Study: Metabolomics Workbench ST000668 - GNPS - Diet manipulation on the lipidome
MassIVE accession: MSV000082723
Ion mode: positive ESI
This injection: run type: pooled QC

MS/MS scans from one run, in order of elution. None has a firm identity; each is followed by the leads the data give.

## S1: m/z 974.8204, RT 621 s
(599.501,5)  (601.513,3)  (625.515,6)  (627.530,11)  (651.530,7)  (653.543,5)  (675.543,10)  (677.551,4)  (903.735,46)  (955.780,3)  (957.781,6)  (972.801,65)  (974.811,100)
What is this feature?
Ion formula probably C63H108NO6+. Class: Glycerolipids. Estimated probability 0.74.
Peaks: 599.501: C39H67O4+; 625.515: C41H69O4+; 627.530: C41H71O4+; 651.530: C43H71O4+; 677.551: C45H73O4+; 903.735: C59H99O6+ (C4H9N lost); 974.811: C63H108NO6+ precursor

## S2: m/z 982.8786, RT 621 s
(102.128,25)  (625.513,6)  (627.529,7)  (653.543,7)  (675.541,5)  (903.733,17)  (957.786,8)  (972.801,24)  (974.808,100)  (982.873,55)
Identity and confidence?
Ion formula probably C63H116NO6+. Some main peaks are unassigned, so the spectrum may be mixed.

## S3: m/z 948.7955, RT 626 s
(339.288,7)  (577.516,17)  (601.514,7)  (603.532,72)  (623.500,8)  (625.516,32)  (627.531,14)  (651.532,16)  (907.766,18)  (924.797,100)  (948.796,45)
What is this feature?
The ion is C61H106NO6+. Class: Glycerolipids. A better scan would help confirm this. Estimated probability 0.96.
Peaks: 339.288: C21H39O3+; 577.516: C37H69O4+; 601.514: C39H69O4+; 603.532: C39H71O4+; 623.500: C41H67O4+; 625.516: C41H69O4+; 627.531: C41H71O4+; 651.532: C43H71O4+; 948.796: C61H106NO6+ precursor

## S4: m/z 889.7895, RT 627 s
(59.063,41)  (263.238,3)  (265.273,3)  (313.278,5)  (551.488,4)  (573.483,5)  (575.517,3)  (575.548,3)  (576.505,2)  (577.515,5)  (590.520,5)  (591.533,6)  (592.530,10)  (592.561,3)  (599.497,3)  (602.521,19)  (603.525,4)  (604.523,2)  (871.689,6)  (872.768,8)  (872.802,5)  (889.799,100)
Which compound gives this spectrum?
Ion formula probably C55H105N2O6+. Another ion of the same compound would help confirm this. Estimated probability 0.54.
Peaks: 263.238: C18H31O+; 575.517: C36H67N2O3+; 575.548: C37H71N2O2+; 592.530: C37H70NO4+; 592.561: C38H74NO3+; 599.497: C34H67N2O6+; 872.768: C55H102NO6+ (NH3 lost); 889.799: C55H105N2O6+ precursor

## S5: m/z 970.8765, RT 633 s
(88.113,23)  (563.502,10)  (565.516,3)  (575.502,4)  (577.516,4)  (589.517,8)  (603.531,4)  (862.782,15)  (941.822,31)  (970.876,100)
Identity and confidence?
Ion formula probably C62H116NO6+. Estimated probability 0.70.
Peaks: 563.502: C36H67O4+; 565.516: C36H69O4+; 575.502: C37H67O4+; 577.516: C37H69O4+; 589.517: C38H69O4+; 603.531: C39H71O4+; 862.782: C54H104NO6+ (C8H12 lost); 970.876: C62H116NO6+ precursor

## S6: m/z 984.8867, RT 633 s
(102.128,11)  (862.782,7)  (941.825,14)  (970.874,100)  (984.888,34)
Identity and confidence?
Ion formula probably C63H118NO6+. Estimated probability 0.81.
Peaks: 862.782: C54H104NO6+ (C9H14 lost); 970.874: C62H116NO6+ (CH2 lost); 984.888: C63H118NO6+ precursor

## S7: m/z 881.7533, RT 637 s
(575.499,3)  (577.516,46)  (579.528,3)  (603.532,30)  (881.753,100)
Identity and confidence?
Ion formula probably C55H102NaO6+.
Peaks: 579.528: C35H72NaO4+; 881.753: C55H102NaO6+ precursor

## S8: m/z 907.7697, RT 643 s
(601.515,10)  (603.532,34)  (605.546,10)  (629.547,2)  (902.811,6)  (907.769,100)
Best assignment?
Ion formula probably C57H104NaO6+. Class: Glycerolipids. Estimated probability 0.50.

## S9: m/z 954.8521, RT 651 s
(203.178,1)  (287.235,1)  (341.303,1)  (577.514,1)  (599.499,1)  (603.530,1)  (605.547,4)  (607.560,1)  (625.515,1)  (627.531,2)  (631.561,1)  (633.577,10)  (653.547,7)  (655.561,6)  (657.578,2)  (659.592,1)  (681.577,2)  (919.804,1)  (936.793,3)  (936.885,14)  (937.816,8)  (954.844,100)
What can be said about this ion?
The ion is C61H112NO6+. Class: Glycerolipids. Estimated probability 1.00.
Peaks: 203.178: C15H23+; 287.235: C20H31O+; 341.303: C21H41O3+; 577.514: C37H69O4+; 599.499: C39H67O4+; 603.530: C39H71O4+; 605.547: C39H73O4+; 625.515: C41H69O4+; 627.531: C41H71O4+; 631.561: C41H75O4+; 633.577: C41H77O4+; 653.547: C43H73O4+; 655.561: C43H75O4+; 657.578: C43H77O4+; 659.592: C43H79O4+; 681.577: C45H77O4+; 919.804: C61H107O5+ (H2O + NH3 lost); 937.816: C61H109O6+ (NH3 lost); 954.844: C61H112NO6+ precursor

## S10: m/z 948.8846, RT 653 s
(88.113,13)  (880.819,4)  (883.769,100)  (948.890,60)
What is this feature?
Ion formula probably C60H118NO6+. A better scan would help confirm this. Some main peaks are unassigned, so the spectrum may be mixed.

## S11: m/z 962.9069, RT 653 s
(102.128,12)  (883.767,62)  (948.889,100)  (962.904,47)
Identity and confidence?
Ion formula probably C61H120NO6+. Estimated probability 0.79.
Peaks: 948.889: C60H118NO6+ (CH2 lost); 962.904: C61H120NO6+ precursor

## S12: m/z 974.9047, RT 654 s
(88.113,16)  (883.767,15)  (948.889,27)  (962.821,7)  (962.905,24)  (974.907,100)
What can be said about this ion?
Ion formula probably C62H120NO6+. Estimated probability 0.79.
Peaks: 948.889: C60H118NO6+ (C2H2 lost); 974.907: C62H120NO6+ precursor

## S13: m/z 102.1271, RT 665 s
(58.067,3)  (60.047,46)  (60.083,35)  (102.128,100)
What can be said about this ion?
Ion formula probably C6H16N+. May be an in-source fragment.

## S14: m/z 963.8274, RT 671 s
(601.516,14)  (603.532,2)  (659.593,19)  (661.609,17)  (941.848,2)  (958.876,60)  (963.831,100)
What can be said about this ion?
Ion formula probably C61H112NaO6+.

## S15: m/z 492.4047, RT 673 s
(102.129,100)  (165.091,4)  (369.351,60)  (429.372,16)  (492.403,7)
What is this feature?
Ranked ion formulas (unconfirmed): C30H54NO4+, score 0.73. If right, neutral C30H53NO4, [M+H]+. Under C30H54NO4+: assigned ions: 429.372 C29H49O2+, 369.351 C27H45+, 165.091 C10H13O2+, 102.129 C6H16N+. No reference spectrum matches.
